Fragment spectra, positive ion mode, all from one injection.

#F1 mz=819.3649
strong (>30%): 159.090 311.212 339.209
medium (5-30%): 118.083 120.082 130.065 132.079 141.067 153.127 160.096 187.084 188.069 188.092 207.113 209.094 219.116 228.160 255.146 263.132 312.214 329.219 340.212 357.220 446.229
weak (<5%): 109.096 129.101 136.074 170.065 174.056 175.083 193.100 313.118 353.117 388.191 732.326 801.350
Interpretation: Best ion formula, uncertain: C40H51N8O11+. Eluted at 254 s.
Peak assignments: m/z 732.326 C38H46N5O10+ loss of C2H5N3O | m/z 339.209 C10H27N8O5+ | m/z 313.118 C17H17N2O4+ | m/z 311.212 C20H27N2O+ | m/z 228.160 C12H22NO3+ | m/z 207.113 C11H15N2O2+ | m/z 193.100 C15H13+ | m/z 188.092 C8H14NO4+ | m/z 175.083 C5H11N4O3+ | m/z 170.065 C4H12NO6+ | m/z 153.127 C10H17O+ | m/z 141.067 C6H9N2O2+ | m/z 130.065 C9H8N+

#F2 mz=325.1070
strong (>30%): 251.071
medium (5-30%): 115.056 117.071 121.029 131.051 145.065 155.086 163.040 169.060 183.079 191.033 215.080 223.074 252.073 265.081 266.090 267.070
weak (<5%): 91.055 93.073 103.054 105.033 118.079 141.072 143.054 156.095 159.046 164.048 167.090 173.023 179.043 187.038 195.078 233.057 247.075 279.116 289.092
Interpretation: Low-mass fragments fit 169.060 C7H9N2O3+, 155.086 C12H11+, 117.071 C9H9+. Eluted at 267 s.

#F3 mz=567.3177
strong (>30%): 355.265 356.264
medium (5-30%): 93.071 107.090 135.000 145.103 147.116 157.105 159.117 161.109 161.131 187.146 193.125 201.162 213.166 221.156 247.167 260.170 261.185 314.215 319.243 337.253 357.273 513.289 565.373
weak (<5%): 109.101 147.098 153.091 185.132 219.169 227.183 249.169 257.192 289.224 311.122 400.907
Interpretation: Ion C30H47O10+, likely [M+H]+ of C30H46O10; structure open. Class: Steroids and steroid derivatives. Eluted at 271 s.
Peak assignments: m/z 355.265 C24H35O2+ | m/z 337.253 C24H33O+ | m/z 261.185 C17H25O2+ | m/z 249.169 C12H25O5+ | m/z 185.132 C14H17+ | m/z 159.117 C12H15+ | m/z 153.091 C9H13O2+ | m/z 93.071 C7H9+
Chance of each structure for C30H48O11 [M+H-H2O]+: 10% Cholic acid glucuronide, CC(CCC(=O)O)C1CCC2C3C(O)CC4CC(OC5OC(C(=O)O)C(O)C(O)C5O)CCC4(C)C3CC(O)C12C | 90% not listed

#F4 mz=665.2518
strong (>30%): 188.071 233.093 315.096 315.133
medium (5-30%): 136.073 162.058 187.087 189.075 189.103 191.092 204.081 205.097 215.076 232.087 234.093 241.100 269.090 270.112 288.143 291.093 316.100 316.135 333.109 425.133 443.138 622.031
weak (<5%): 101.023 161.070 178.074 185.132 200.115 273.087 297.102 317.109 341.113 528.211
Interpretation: Candidate ion formulas, none certain: C35H41N2O9S+, score 0.11. Eluted at 276 s.

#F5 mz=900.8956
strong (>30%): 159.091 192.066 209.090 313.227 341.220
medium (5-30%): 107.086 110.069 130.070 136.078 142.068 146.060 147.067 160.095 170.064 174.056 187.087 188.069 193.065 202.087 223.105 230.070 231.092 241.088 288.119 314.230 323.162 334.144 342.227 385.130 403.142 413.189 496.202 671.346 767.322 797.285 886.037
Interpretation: Low-mass fragments fit 159.091 C10H11N2+, 107.086 C8H11+. Commonly read as 159.091 (tryptophan immonium), though other structures fit. Eluted at 293 s.

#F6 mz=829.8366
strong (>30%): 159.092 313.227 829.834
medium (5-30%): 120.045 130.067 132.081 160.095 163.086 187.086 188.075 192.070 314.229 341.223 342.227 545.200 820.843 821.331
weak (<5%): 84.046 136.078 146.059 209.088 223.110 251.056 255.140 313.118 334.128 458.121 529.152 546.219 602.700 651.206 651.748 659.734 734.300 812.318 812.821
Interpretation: Low-mass fragments fit 159.092 C10H11N2+, 132.081 C9H10N+. Commonly read as 159.092 (tryptophan immonium), though other structures fit. Eluted at 300 s.

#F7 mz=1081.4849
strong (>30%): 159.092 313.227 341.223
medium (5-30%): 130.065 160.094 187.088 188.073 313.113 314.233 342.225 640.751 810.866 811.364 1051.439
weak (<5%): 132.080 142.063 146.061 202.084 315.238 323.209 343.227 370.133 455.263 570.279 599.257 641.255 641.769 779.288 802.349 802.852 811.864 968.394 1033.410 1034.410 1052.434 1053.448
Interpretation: Low-mass fragments fit 159.092 C10H11N2+, 130.065 C9H8N+. Commonly read as 159.092 (tryptophan immonium), though other structures fit. Eluted at 300 s.

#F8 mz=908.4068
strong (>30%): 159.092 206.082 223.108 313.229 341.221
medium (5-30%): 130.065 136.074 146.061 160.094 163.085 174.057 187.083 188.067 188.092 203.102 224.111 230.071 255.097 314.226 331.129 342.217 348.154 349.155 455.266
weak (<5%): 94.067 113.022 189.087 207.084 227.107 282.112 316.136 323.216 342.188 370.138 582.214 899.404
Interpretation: Low-mass fragments fit 159.092 C10H11N2+, 130.065 C9H8N+. Commonly read as 159.092 (tryptophan immonium), though other structures fit. Eluted at 302 s.

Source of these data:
Organism: Homo sapiens
MS platform: maXis
Material: plasma
Title: S aureus infection biomarkers
